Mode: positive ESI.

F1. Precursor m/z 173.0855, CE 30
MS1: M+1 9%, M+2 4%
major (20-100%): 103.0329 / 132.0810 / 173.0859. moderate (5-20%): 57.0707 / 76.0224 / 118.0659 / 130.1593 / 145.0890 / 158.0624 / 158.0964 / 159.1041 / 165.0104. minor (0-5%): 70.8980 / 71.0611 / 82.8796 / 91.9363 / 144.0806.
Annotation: Best ion formula, uncertain: C6H13N4S+. Observed at 602 s.

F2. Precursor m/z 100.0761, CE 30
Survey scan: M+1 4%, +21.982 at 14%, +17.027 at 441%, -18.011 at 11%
major (20-100%): 83.0862 / 100.0762 [C5H10NO+ precursor]. moderate (5-20%): 55.0551 [C4H7+ (loss of CH3NO)] / 60.0452 [C2H6NO+ (loss of C3H4)]. minor (0-5%): 52.9368 / 52.9801 / 56.0502 [C3H6N+ (loss of C2H4O)] / 58.0296 [C2H4NO+ (loss of C3H6)] / 69.0343 [C4H5O+ (loss of CH5N)].
Annotation: Best ion formula, uncertain: C5H10NO+. (p = 0.88). Observed at 602 s.
Possible structures for C5H9NO [M+H]+ (probability): alpha-Valerolactam, CCCC1NC1=O 0.10; not listed 0.90

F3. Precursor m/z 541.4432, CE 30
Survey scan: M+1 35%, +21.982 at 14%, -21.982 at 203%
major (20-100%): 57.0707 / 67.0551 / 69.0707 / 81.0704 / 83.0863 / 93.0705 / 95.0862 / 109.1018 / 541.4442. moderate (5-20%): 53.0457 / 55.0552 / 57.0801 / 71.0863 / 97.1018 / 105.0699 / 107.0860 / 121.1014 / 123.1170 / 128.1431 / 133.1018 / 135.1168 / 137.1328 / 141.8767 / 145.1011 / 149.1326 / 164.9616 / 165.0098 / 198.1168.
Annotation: Small ions: 149.1326 C11H17+, 137.1328 C10H17+, 135.1168 C10H15+, 133.1018 C10H13+, 123.1170 C9H15+, 121.1014 C9H13+, 109.1018 C8H13+, 107.0860 C8H11+, 105.0699 C8H9+, 97.1018 C7H13+, 95.0862 C7H11+, 93.0705 C7H9+, 83.0863 C6H11+, 81.0704 C6H9+, 71.0863 C5H11+, 69.0707 C5H9+, 67.0551 C5H7+, 57.0707 C4H9+. No confident formula. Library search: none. Observed at 602 s.

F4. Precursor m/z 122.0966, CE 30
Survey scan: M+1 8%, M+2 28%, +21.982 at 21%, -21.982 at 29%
major (20-100%): 122.0967 [C8H12N+ precursor]. moderate (5-20%): 105.0705 [C8H9+ (loss of NH3)] / 107.0735 [C7H9N+•]. minor (0-5%): 62.9300 / 79.0186 / 90.0935 / 93.0578 [C6H7N+•].
Annotation: Likely formula C8H11N ([M+H]+, ion C8H12N+). (p = 0.80). Observed at 603 s.
Possible structures for C8H11N [M+H]+ (probability): 2,5-Xylidine, Cc1ccc(C)c(N)c1 0.29; 2,6-Xylidine, Cc1cccc(C)c1N 0.10; 3,4-Dimethylaniline, Cc1ccc(N)cc1C 0.10; not listed 0.51

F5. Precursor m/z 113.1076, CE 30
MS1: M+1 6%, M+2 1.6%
major (20-100%): 58.0660 [C3H8N+ (loss of C3H5N)] / 69.0707 [C5H9+ (loss of CH4N2)] / 79.0549 / 96.0814 [C6H10N+ (loss of NH3)] / 113.1077 [C6H13N2+ precursor]. moderate (5-20%): 72.0816 [C4H10N+ (loss of C2H3N)] / 85.0769 [C4H9N2+ (loss of C2H4)] / 97.0657. minor (0-5%): 66.8927 / 96.8642.
Annotation: Likely formula C6H12N2 ([M+H]+, ion C6H13N2+). (p = 0.73). Observed at 603 s.

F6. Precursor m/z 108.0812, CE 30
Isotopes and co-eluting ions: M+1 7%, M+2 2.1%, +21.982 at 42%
major (20-100%): 108.0812 [C7H10N+ precursor]. moderate (5-20%): 93.0580 [C6H7N+•]. minor (0-5%): 67.0551 [C5H7+ (loss of C2H3N)] / 80.0504 [C5H6N+ (loss of C2H4)] / 87.9209 / 91.0549 [C7H7+ (loss of NH3)].
Annotation: Likely formula C7H9N ([M+H]+, ion C7H10N+). (p = 0.86). Observed at 603 s.
Possible structures for C7H9N [M+H]+ (probability): 3-ethylpyridine, CCc1cccnc1 0.37; N-Methylaniline, CNc1ccccc1 0.06; 4-Methylaniline, Cc1ccc(N)cc1 0.05; not listed 0.52

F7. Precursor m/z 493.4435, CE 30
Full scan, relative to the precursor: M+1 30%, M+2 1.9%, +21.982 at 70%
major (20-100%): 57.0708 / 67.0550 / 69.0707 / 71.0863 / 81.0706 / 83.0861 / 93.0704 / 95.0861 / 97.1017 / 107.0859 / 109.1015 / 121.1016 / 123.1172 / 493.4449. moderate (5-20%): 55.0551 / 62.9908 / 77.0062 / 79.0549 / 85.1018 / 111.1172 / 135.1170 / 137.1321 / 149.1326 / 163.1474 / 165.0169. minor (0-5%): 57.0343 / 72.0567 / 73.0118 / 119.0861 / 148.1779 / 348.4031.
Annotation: Formula candidates: C32H61OS+ (95% of fragment height). Under C32H61OS+: assigned ions: 149.1326 C11H17+, 137.1321 C10H17+, 135.1170 C10H15+, 123.1172 C9H15+, 121.1016 C9H13+, 119.0861 C9H11+, 111.1172 C8H15+, 109.1015 C8H13+, 107.0859 C8H11+, 97.1017 C7H13+, 95.0861 C7H11+, 93.0704 C7H9+, 85.1018 C6H13+, 83.0861 C6H11+, 81.0706 C6H9+, 79.0549 C6H7+, 77.0062 C2H5OS+, 73.0118 C3H5S+, 71.0863 C5H11+, 69.0707 C5H9+, 67.0550 C5H7+, 62.9908 CH3OS+, 57.0708 C4H9+, 55.0551 C4H7+. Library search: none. Observed at 603 s.

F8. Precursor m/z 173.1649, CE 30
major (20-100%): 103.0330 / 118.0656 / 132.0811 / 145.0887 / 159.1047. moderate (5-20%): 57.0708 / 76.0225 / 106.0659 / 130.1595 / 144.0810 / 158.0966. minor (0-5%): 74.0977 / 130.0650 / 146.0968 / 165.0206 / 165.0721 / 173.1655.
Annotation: Best ion formula, uncertain: C9H21N2O+. This spectrum alone may not be enough to confirm it. Much of the strong signal is not assigned to this ion. The spectrum may be mixed. Observed at 603 s.

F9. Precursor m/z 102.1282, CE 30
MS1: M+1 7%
major (20-100%): 74.0972 [C4H12N+ (loss of C2H4)] / 102.1282 [C6H16N+ precursor]. moderate (5-20%): 58.0660 [C3H8N+ (loss of C3H8)]. minor (0-5%): 72.0815 [C4H10N+ (loss of C2H6)] / 74.0608.
Annotation: Likely Triethylamine, CCN(CC)CC (C6H15N, [M+H]+). Likely class: Organonitrogen compounds. (p = 0.77). Observed at 604 s.
Possible structures for C6H15N [M+H]+ (probability): Triethylamine, CCN(CC)CC 0.77; not listed 0.23

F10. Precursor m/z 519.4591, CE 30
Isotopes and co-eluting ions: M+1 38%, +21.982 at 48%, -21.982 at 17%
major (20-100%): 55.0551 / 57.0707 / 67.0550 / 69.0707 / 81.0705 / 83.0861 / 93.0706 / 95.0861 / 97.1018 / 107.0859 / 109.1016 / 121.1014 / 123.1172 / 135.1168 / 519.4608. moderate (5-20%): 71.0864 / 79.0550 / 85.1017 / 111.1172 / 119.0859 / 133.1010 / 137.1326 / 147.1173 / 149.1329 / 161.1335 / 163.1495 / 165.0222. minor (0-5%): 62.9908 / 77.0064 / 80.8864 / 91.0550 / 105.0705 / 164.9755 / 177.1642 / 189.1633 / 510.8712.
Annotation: Small ions: 161.1335 C12H17+, 149.1329 C11H17+, 147.1173 C11H15+, 137.1326 C10H17+, 135.1168 C10H15+, 123.1172 C9H15+, 121.1014 C9H13+, 119.0859 C9H11+, 111.1172 C8H15+, 109.1016 C8H13+, 107.0859 C8H11+, 97.1018 C7H13+, 95.0861 C7H11+, 93.0706 C7H9+, 85.1017 C6H13+, 83.0861 C6H11+, 81.0705 C6H9+, 79.0550 C6H7+, 71.0864 C5H11+, 69.0707 C5H9+, 67.0550 C5H7+, 57.0707 C4H9+. Formula candidates: C34H63OS+ (96% of fragment height). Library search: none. Observed at 604 s.

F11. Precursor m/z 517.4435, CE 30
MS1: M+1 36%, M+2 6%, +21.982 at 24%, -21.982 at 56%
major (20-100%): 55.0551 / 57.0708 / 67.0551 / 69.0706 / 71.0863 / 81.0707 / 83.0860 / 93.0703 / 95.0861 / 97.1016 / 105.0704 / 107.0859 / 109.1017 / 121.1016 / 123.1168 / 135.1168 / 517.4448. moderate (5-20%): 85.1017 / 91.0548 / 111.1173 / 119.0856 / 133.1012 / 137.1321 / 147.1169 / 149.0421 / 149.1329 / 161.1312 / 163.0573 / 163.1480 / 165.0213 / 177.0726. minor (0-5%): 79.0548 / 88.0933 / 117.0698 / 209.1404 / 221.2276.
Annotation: Formula candidates: C34H61OS+ (93% of fragment height). Top candidate: [M+H]+ of C34H60OS. Under C34H61OS+: main product ions: 221.2276 C16H29+, 163.1480 C12H19+, 149.1329 C11H17+, 149.0421 C9H9S+, 147.1169 C11H15+, 137.1321 C10H17+, 135.1168 C10H15+, 133.1012 C10H13+, 123.1168 C9H15+, 121.1016 C9H13+, 119.0856 C9H11+, 117.0698 C9H9+, 111.1173 C8H15+, 109.1017 C8H13+, 107.0859 C8H11+, 105.0704 C8H9+, 97.1016 C7H13+, 95.0861 C7H11+, 93.0703 C7H9+, 91.0548 C7H7+, 85.1017 C6H13+, 83.0860 C6H11+, 81.0707 C6H9+, 79.0548 C6H7+, 71.0863 C5H11+, 69.0706 C5H9+, 67.0551 C5H7+, 57.0708 C4H9+, 55.0551 C4H7+. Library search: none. Observed at 604 s.

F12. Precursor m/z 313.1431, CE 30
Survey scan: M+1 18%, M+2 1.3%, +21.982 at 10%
major (20-100%): 91.0548 [C7H7+] / 149.0233 [C8H5O3+ (loss of C11H16O)]. minor (0-5%): 165.0155 / 165.0716.
Annotation: [M+H]+ of C19H20O4; a weak lead is Benzyl butyl phthalate, CCCCOC(=O)c1ccccc1C(=O)OCc1ccccc1 or something close to it. Likely class: Benzene and substituted derivatives. (p = 0.64). Observed at 604 s.
Possible structures for C19H20O4 [M+H]+ (probability): Benzyl butyl phthalate, CCCCOC(=O)c1ccccc1C(=O)OCc1ccccc1 0.64; not listed 0.36

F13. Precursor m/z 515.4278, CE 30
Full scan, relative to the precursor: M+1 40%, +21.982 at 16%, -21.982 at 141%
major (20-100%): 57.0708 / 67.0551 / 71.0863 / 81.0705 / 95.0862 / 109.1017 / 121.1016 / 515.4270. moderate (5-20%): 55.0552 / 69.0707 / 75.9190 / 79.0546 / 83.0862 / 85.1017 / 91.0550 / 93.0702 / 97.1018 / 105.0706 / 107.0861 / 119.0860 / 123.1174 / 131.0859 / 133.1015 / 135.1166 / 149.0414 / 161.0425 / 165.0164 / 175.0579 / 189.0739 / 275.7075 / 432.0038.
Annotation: Small ions: 133.1015 C10H13+, 131.0859 C10H11+, 123.1174 C9H15+, 121.1016 C9H13+, 119.0860 C9H11+, 109.1017 C8H13+, 107.0861 C8H11+, 105.0706 C8H9+, 97.1018 C7H13+, 95.0862 C7H11+, 93.0702 C7H9+, 91.0550 C7H7+, 85.1017 C6H13+, 83.0862 C6H11+, 81.0705 C6H9+, 79.0546 C6H7+, 71.0863 C5H11+, 69.0707 C5H9+, 67.0551 C5H7+. No confident formula. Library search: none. Observed at 605 s.

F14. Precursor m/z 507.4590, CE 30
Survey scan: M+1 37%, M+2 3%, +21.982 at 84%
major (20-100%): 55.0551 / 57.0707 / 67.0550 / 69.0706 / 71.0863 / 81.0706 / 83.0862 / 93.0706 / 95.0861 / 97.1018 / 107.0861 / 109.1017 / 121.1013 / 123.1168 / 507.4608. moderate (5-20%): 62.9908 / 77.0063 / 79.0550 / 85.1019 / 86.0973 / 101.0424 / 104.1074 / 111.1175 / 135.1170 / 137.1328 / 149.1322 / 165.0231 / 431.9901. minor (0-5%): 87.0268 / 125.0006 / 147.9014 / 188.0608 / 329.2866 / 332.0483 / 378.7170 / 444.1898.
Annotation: Small ions: 137.1328 C10H17+, 135.1170 C10H15+, 123.1168 C9H15+, 121.1013 C9H13+, 111.1175 C8H15+, 109.1017 C8H13+, 107.0861 C8H11+, 104.1074 C5H14NO+, 97.1018 C7H13+, 95.0861 C7H11+, 93.0706 C7H9+, 86.0973 C5H12N+, 85.1019 C6H13+, 83.0862 C6H11+, 81.0706 C6H9+, 79.0550 C6H7+, 71.0863 C5H11+, 69.0706 C5H9+, 67.0550 C5H7+, 57.0707 C4H9+, 55.0551 C4H7+. Formula candidates: C33H63OS+ (97% of fragment height). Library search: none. Observed at 606 s.

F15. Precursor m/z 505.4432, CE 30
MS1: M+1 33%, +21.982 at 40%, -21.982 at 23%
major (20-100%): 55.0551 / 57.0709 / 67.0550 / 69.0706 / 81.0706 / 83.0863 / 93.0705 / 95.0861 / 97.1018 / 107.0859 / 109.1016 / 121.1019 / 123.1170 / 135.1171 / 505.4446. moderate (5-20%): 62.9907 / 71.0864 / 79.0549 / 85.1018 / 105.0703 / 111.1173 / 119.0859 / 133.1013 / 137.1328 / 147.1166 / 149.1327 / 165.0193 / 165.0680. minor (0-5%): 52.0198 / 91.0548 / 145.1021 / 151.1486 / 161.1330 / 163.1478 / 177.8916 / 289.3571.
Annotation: Small ions: 149.1327 C11H17+, 137.1328 C10H17+, 135.1171 C10H15+, 133.1013 C10H13+, 123.1170 C9H15+, 121.1019 C9H13+, 119.0859 C9H11+, 111.1173 C8H15+, 109.1016 C8H13+, 107.0859 C8H11+, 105.0703 C8H9+, 97.1018 C7H13+, 95.0861 C7H11+, 93.0705 C7H9+, 85.1018 C6H13+, 83.0863 C6H11+, 81.0706 C6H9+, 79.0549 C6H7+, 71.0864 C5H11+, 69.0706 C5H9+, 67.0550 C5H7+. Formula candidates: C33H61OS+ (91% of fragment height). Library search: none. Observed at 606 s.

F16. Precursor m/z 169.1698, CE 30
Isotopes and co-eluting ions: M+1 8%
major (20-100%): 86.0972 [C5H12N+ (loss of C5H9N)] / 165.0225 / 169.1700 [C10H21N2+ precursor]. moderate (5-20%): 57.9668 / 121.0572 / 140.1523.
Annotation: Likely formula C10H20N2 ([M+H]+, ion C10H21N2+). (p = 0.83). Observed at 606 s.
Possible structures for C10H20N2 [M+H]+ (probability): 4-Piperidinopiperidine, C1CCN(C2CCNCC2)CC1 0.41; 3-methyl-2-[[methyl(propan-2-yl)amino]methyl]butanenitrile, CC(C)C(C#N)CN(C)C(C)C 0.05; not listed 0.54

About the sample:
Sample origin: Homo sapiens
MS platform: Thermo Q Exactive Orbitrap
Time: 24 h
Method: positive mode, reversed phase
Material: cultured cells
Treatment: normoxia (control)
Strain: T24 bladder cancer cell line
Sample metadata: sample source: T24 cells
Title: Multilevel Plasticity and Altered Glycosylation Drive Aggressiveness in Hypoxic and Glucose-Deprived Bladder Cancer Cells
